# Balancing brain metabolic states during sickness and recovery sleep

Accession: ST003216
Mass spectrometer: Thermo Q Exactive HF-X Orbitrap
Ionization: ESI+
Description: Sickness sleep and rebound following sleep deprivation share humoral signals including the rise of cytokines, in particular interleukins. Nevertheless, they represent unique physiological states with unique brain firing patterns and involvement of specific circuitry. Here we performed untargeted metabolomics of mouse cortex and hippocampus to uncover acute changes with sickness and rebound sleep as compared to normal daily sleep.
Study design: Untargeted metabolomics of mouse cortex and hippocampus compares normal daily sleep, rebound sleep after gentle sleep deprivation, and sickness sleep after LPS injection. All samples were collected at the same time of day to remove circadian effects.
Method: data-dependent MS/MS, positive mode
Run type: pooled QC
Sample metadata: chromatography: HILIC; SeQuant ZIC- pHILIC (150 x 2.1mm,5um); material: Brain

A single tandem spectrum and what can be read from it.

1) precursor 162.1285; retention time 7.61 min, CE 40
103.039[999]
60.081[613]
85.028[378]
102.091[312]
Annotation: No formula scored well. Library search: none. The spectrum may be mixed.
